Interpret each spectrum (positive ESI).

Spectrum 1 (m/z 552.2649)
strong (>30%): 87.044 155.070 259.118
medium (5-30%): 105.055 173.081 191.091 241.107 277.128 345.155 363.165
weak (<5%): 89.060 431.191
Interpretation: [M+NH4]+ of C24H38O13, probably CC(O)CC(=O)OC(C)CC(=O)OC(C)CC(=O)OC(C)CC(=O)OC(C)CC(=O)OC(C)CC(=O)O. Class: Carboxylic acids and derivatives. RT 8.2 min.
Chance of each structure for C24H38O13 [M+NH4]+: CC(O)CC(=O)OC(C)CC(=O)OC(C)CC(=O)OC(C)CC(=O)OC(C)CC(=O)OC(C)CC(=O)O, p=0.76 | not listed, p=0.24
Annotated peaks: 87.044 = C4H7O2+ | 105.055 = C4H9O3+ | 155.070 = C8H11O3+ | 173.081 = C8H13O4+ | 191.091 = C8H15O5+ | 241.107 = C12H17O5+ | 259.118 = C12H19O6+ | 277.128 = C12H21O7+ | 345.155 = C16H25O8+ | 363.165 = C16H27O9+

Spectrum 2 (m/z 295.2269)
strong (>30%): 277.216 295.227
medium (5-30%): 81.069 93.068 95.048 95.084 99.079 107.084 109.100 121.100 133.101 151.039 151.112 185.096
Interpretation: Ion formula C18H31O3+; adduct and structure open. RT 8.2 min.

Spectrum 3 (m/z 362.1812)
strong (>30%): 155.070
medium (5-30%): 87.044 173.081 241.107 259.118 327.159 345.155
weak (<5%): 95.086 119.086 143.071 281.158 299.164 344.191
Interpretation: [M+NH4]+ of C16H24O8; best candidate, uncertain: CC1CC(=O)OC(C)CC(=O)OC(C)CC(=O)OC(C)CC(=O)O1. RT 8.2 min.
Chance of each structure for C16H24O8 [M+NH4]+: CC1CC(=O)OC(C)CC(=O)OC(C)CC(=O)OC(C)CC(=O)O1, p=0.53 | not listed, p=0.47
Annotated peaks: 87.044 = C4H7O2+ | 143.071 = C7H11O3+ | 155.070 = C8H11O3+ | 173.081 = C8H13O4+ | 241.107 = C12H17O5+ | 259.118 = C12H19O6+ | 345.155 = C16H25O8+

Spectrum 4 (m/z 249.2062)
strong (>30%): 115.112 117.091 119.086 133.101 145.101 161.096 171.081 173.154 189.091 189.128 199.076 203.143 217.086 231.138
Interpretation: Ion formula probably C13H29O4+. This scan alone may not settle the call. RT 8.3 min.

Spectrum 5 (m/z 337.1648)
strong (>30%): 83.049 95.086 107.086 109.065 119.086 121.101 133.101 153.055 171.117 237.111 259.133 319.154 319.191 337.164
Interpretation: C18H25O6+; most likely C18H24O6 as [M+H]+. No structure assigned. RT 8.3 min.
Annotated peaks: 83.049 = C5H7O+ | 95.086 = C7H11+ | 107.086 = C8H11+ | 109.065 = C7H9O+ | 119.086 = C9H11+ | 121.101 = C9H13+ | 133.101 = C10H13+ | 153.055 = C8H9O3+ | 171.117 = C13H15+ | 237.111 = C13H17O4+ | 259.133 = C16H19O3+ | 319.154 = C18H23O5+ | 337.164 = precursor

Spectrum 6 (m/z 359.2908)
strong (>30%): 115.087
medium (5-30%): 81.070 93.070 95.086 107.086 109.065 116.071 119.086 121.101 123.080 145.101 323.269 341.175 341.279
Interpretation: [M+H]+ of C19H38N2O4; a weak lead is 3-hydroxytetradecanoyl ornithine, CCCCCCCCCCCC(O)CC(=O)NC(CCCN)C(=O)O or something close to it. RT 8.3 min.
Chance of each structure for C19H38N2O4 [M+H]+: 3-hydroxytetradecanoyl ornithine, CCCCCCCCCCCC(O)CC(=O)NC(CCCN)C(=O)O, p=0.51 | not listed, p=0.49
Annotated peaks: 81.070 = C6H9+ | 93.070 = C7H9+ | 95.086 = C7H11+ | 107.086 = C8H11+ | 109.065 = C7H9O+ | 115.087 = C5H11N2O+ | 116.071 = C5H10NO2+ | 119.086 = C9H11+ | 121.101 = C9H13+ | 123.080 = C8H11O+ | 145.101 = C11H13+ | 323.269 = C19H35N2O2+

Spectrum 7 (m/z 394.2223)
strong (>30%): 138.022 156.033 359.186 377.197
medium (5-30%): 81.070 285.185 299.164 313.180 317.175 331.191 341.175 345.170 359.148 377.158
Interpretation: C21H32NO6+; most likely C21H28O6 as [M+NH4]+. No structure assigned. RT 8.3 min.
Annotated peaks: 81.070 = C6H9+ | 285.185 = C19H25O2+ | 299.164 = C19H23O3+ | 313.180 = C20H25O3+ | 317.175 = C19H25O4+ | 331.191 = C20H27O4+ | 341.175 = C21H25O4+ | 345.170 = C20H25O5+ | 359.186 = C21H27O5+ | 377.197 = C21H29O6+

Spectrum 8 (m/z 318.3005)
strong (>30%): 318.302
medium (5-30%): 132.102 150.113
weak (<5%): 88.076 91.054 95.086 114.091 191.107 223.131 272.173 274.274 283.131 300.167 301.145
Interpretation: [M]+ of C18H40NO3; a weak lead is dodecyl-tris(2-hydroxyethyl)azanium, CCCCCCCCCCCC[N+](CCO)(CCO)CCO or something close to it. Class: Organonitrogen compounds. RT 8.3 min.
Chance of each structure for C18H40NO3 [M]+: dodecyl-tris(2-hydroxyethyl)azanium, CCCCCCCCCCCC[N+](CCO)(CCO)CCO, p=0.37 | not listed, p=0.63
Annotated peaks: 88.076 = C4H10NO+ | 91.054 = C7H7+ | 95.086 = C7H11+ | 114.091 = C6H12NO+ | 132.102 = C6H14NO2+ | 150.113 = C6H16NO3+ | 274.274 = C16H36NO2+ | 318.302 = precursor

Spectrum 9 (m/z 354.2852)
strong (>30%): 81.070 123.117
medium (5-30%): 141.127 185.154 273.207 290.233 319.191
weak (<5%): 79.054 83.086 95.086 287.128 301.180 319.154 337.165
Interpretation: Low-mass fragments fit 141.127 C9H17O+, 123.117 C9H15+, 81.070 C6H9+. RT 8.4 min.

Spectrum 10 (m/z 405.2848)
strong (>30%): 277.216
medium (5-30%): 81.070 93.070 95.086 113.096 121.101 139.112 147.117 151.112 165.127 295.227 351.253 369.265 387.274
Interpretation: A weak lead: MG 18:1;O3, C21H40O7, [M+H]+. RT 8.4 min.
Annotated peaks: 81.070 = C6H9+ | 93.070 = C7H9+ | 95.086 = C7H11+ | 113.096 = C7H13O+ | 121.101 = C9H13+ | 139.112 = C9H15O+ | 147.117 = C11H15+ | 151.112 = C10H15O+ | 165.127 = C11H17O+ | 277.216 = C18H29O2+ | 295.227 = C18H31O3+ | 351.253 = C21H35O4+ | 369.265 = C21H37O5+ | 387.274 = C21H39O6+

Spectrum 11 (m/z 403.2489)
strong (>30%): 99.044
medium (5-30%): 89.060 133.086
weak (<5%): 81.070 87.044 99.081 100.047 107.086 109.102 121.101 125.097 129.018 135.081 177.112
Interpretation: Formula candidates: C24H35O5+, score 0.49. Low-mass fragments fit 133.086 C6H13O3+, 99.044 C5H7O2+, 89.060 C4H9O2+. Often a marker: 89.060 (polyethylene glycol unit); isomers are possible. RT 8.5 min.

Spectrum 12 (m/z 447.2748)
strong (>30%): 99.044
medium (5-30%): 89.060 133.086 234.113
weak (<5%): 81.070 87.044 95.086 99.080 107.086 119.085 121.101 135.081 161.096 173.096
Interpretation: Formula candidates: C26H39O6+, score 0.67. Assuming C26H39O6+: fragment formulas: 99.044 C5H7O2+, 81.070 C6H9+. RT 8.6 min.

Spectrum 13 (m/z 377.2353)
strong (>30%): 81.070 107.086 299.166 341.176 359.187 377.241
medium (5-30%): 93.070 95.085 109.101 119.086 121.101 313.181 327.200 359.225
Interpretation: Losses from the precursor: H2O to 359.225. Low-mass fragments fit 121.101 C9H13+, 119.086 C9H11+, 109.101 C8H13+, 107.086 C8H11+, 95.085 C7H11+, 93.070 C7H9+, 81.070 C6H9+. RT 8.6 min.

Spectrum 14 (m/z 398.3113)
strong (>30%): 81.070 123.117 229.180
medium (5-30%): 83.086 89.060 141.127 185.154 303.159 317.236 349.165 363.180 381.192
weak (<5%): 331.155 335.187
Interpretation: Ion formula probably C19H44NO7+. RT 8.6 min.
Annotated peaks: 81.070 = C6H9+ | 83.086 = C6H11+ | 89.060 = C4H9O2+ | 123.117 = C9H15+ | 141.127 = C9H17O+ | 185.154 = C11H21O2+

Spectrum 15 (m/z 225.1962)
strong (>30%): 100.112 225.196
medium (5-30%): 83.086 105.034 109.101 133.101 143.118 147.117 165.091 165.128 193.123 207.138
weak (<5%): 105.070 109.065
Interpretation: [M+H]+ of C13H24N2O; best candidate, uncertain: Dicyclohexylurea, O=C(NC1CCCCC1)NC1CCCCC1. RT 8.6 min.
Chance of each structure for C13H24N2O [M+H]+: Dicyclohexylurea, O=C(NC1CCCCC1)NC1CCCCC1, p=0.70 | not listed, p=0.30
Annotated peaks: 83.086 = C6H11+ | 100.112 = C6H14N+ | 105.034 = C7H5O+ | 105.070 = C8H9+ | 109.065 = C7H9O+ | 109.101 = C8H13+ | 133.101 = C10H13+ | 143.118 = C7H15N2O+ | 147.117 = C11H15+ | 165.128 = C11H17O+ | 225.196 = precursor

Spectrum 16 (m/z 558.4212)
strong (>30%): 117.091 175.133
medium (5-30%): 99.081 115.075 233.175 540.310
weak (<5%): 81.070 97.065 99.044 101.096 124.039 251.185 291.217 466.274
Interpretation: Likely PPG (9), CC(O)COC(C)COC(C)COC(C)COC(C)COC(C)COC(C)COC(C)COC(C)CO or a close isomer (C27H56O10, [M+NH4]+). Class: Organooxygen compounds. RT 8.6 min.
Chance of each structure for C27H56O10 [M+NH4]+: PPG (9), CC(O)COC(C)COC(C)COC(C)COC(C)COC(C)COC(C)COC(C)COC(C)CO, p=0.37 | not listed, p=0.63
Annotated peaks: 99.081 = C6H11O+ | 101.096 = C6H13O+ | 115.075 = C6H11O2+ | 117.091 = C6H13O2+ | 175.133 = C9H19O3+ | 233.175 = C12H25O4+

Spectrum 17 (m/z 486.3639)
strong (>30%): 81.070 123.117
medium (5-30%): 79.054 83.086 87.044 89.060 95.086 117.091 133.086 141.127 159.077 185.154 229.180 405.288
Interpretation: C23H52NO9+; most likely C23H48O9 as [M+NH4]+. No structure assigned. RT 8.7 min.
Annotated peaks: 79.054 = C6H7+ | 81.070 = C6H9+ | 83.086 = C6H11+ | 87.044 = C4H7O2+ | 89.060 = C4H9O2+ | 95.086 = C7H11+ | 117.091 = C6H13O2+ | 123.117 = C9H15+ | 133.086 = C6H13O3+ | 141.127 = C9H17O+ | 185.154 = C11H21O2+ | 229.180 = C13H25O3+

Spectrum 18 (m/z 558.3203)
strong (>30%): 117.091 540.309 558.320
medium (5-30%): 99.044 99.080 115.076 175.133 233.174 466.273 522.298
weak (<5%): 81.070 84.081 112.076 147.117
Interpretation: Formula candidates: C28H49NO8P+, score 0.66; C33H45NNaO5+, score 0.12. If right, neutral C28H48NO8P, [M+H]+. Assuming C28H49NO8P+: fragment formulas: 540.309 C28H47NO7P+, 522.298 C28H45NO6P+, 466.273 C25H41NO5P+, 233.174 C12H25O4+, 175.133 C9H19O3+, 147.117 C11H15+, 117.091 C6H13O2+, 115.076 C6H11O2+, 112.076 C6H10NO+, 99.080 C6H11O+, 99.044 C5H7O2+, 84.081 C5H10N+, 81.070 C6H9+. Losses from the precursor: H2O to 540.309, 2 H2O to 522.298. RT 8.7 min.

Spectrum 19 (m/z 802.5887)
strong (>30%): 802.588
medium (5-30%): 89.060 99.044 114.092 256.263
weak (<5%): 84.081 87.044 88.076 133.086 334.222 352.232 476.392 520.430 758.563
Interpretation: Low-mass fragments fit 133.086 C6H13O3+, 114.092 C6H12NO+, 99.044 C5H7O2+, 89.060 C4H9O2+, 88.076 C4H10NO+, 87.044 C4H7O2+, 84.081 C5H10N+. Often a marker: 133.086 (polyethylene glycol unit), 89.060 (polyethylene glycol unit), 84.081 (lysine or pipecolate immonium); isomers are possible. RT 8.7 min.

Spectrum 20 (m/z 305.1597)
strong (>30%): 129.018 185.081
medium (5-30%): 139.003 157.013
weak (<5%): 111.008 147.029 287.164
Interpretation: [M+H]+ of C14H24O7; a weak lead is 1,3-Dibutyl citrate, CCCCOC(=O)CC(O)(CC(=O)OCCCC)C(=O)O or something close to it. Class: Carboxylic acids and derivatives. RT 8.7 min.
Annotated peaks: 111.008 = C5H3O3+ | 129.018 = C5H5O4+ | 157.013 = C6H5O5+ | 185.081 = C9H13O4+

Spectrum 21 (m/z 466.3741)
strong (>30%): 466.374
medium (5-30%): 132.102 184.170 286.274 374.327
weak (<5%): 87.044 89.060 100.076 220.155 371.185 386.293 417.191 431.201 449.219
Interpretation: Ion formula probably C24H52NO7+. This spectrum alone may not be enough to confirm it. RT 8.7 min.
Annotated peaks: 87.044 = C4H7O2+ | 184.170 = C11H22NO+ | 220.155 = C10H22NO4+ | 286.274 = C17H36NO2+ | 374.327 = C21H44NO4+ | 466.374 = precursor

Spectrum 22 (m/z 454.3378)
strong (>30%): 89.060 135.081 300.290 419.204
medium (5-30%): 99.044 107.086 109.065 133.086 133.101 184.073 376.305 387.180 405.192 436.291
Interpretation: Ion formula probably C22H48NO8+. This spectrum alone may not be enough to confirm it. RT 8.8 min.
Annotated peaks: 89.060 = C4H9O2+ | 99.044 = C5H7O2+ | 107.086 = C8H11+ | 109.065 = C7H9O+ | 133.086 = C6H13O3+ | 133.101 = C10H13+ | 135.081 = C9H11O+ | 184.073 = C9H12O4+• | 300.290 = C18H38NO2+ | 376.305 = C20H42NO5+

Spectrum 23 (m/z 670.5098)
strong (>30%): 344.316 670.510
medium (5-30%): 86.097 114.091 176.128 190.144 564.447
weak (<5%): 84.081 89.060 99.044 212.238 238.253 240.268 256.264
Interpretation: C34H72NO11+; most likely C34H71NO11 as [M+H]+. No structure assigned. RT 8.8 min.
Chance of each structure for C34H71NO11 [M+H]+: CCCCCCCCCCCCN(CCOCCOCCO)CCOCCOCCOCCOCCOCCOCCOCCO (in silico), p=0.19 | not listed, p=0.81
Annotated peaks: 84.081 = C5H10N+ | 86.097 = C5H12N+ | 89.060 = C4H9O2+ | 99.044 = C5H7O2+ | 114.091 = C6H12NO+ | 176.128 = C8H18NO3+ | 190.144 = C9H20NO3+ | 238.253 = C16H32N+ | 240.268 = C16H34N+ | 344.316 = C20H42NO3+ | 564.447 = C30H62NO8+ | 670.510 = precursor

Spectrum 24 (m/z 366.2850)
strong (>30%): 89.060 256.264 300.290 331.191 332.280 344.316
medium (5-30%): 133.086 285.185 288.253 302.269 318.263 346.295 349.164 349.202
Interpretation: Ion formula probably C18H40NO6+. This scan alone may not settle the call. RT 8.9 min.

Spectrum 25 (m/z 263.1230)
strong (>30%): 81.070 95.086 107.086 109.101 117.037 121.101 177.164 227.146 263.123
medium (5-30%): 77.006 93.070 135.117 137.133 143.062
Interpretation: Ion formula probably C13H24ClOS+. RT 8.9 min.
Annotated peaks: 77.006 = C2H5OS+ | 81.070 = C6H9+ | 93.070 = C7H9+ | 95.086 = C7H11+ | 107.086 = C8H11+ | 109.101 = C8H13+ | 117.037 = C5H9OS+ | 121.101 = C9H13+ | 135.117 = C10H15+ | 137.133 = C10H17+ | 143.062 = C8H12Cl+ | 177.164 = C13H21+ | 227.146 = C13H23OS+ | 263.123 = precursor

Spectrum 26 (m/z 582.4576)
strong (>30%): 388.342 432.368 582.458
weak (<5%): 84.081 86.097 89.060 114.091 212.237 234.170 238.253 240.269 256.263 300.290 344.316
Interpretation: Ion formula probably C30H64NO9+. RT 8.9 min.
Chance of each structure for C30H63NO9 [M+H]+: CCCCCCCCCCCCN(CCOCCOCCOCCO)CCOCCOCCOCCOCCO (in silico), p=0.22 | not listed, p=0.78
Annotated peaks: 84.081 = C5H10N+ | 86.097 = C5H12N+ | 89.060 = C4H9O2+ | 114.091 = C6H12NO+ | 212.237 = C14H30N+ | 234.170 = C11H24NO4+ | 238.253 = C16H32N+ | 240.269 = C16H34N+ | 256.263 = C16H34NO+ | 300.290 = C18H38NO2+ | 344.316 = C20H42NO3+ | 388.342 = C22H46NO4+ | 432.368 = C24H50NO5+ | 582.458 = precursor

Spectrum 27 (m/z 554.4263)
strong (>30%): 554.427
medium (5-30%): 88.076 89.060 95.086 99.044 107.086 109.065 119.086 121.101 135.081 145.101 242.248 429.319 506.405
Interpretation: Low-mass fragments fit 145.101 C11H13+, 135.081 C9H11O+, 121.101 C9H13+, 119.086 C9H11+, 109.065 C7H9O+, 107.086 C8H11+, 99.044 C5H7O2+, 95.086 C7H11+, 89.060 C4H9O2+, 88.076 C4H10NO+. Often a marker: 89.060 (polyethylene glycol unit); isomers are possible. RT 8.9 min.

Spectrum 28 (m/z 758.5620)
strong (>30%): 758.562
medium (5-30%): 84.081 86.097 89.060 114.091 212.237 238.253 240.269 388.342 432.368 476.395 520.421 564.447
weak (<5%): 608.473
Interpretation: Ion formula probably C38H80NO13+. RT 8.9 min.
Chance of each structure for C38H79NO13 [M+H]+: CCCCCCCCCCCCN(CCOCCOCCOCCOCCO)CCOCCOCCOCCOCCOCCOCCOCCO (in silico), p=0.09 | CCCCCCCCCCCCN(CCOCCOCCOCCOCCOCCO)CCOCCOCCOCCOCCOCCOCCO (in silico), p=0.05 | not listed, p=0.86
Annotated peaks: 84.081 = C5H10N+ | 86.097 = C5H12N+ | 89.060 = C4H9O2+ | 114.091 = C6H12NO+ | 212.237 = C14H30N+ | 238.253 = C16H32N+ | 240.269 = C16H34N+ | 388.342 = C22H46NO4+ | 432.368 = C24H50NO5+ | 476.395 = C26H54NO6+ | 520.421 = C28H58NO7+ | 564.447 = C30H62NO8+ | 608.473 = C32H66NO9+ | 758.562 = precursor

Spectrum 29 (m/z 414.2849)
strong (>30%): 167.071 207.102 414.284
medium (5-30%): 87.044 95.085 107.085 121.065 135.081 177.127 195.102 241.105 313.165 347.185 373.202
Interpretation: C22H40NO6+; most likely C22H36O6 as [M+NH4]+. No structure assigned. RT 8.9 min.
Annotated peaks: 87.044 = C4H7O2+ | 95.085 = C7H11+ | 107.085 = C8H11+ | 121.065 = C8H9O+ | 135.081 = C9H11O+ | 167.071 = C9H11O3+ | 177.127 = C12H17O+ | 195.102 = C11H15O3+ | 207.102 = C12H15O3+ | 313.165 = C16H25O6+ | 414.284 = precursor

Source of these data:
Source given for the study: environmental samples
MS platform: Q Exactive
Preparation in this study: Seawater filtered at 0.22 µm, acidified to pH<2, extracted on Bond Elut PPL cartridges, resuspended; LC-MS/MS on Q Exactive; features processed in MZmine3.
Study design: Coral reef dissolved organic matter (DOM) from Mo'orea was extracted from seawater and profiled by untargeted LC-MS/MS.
Method: Q Exactive LC-MS/MS, PPL extract
Setting: coral reef, Mo'orea
Material: seawater DOM (PPL extract)
Data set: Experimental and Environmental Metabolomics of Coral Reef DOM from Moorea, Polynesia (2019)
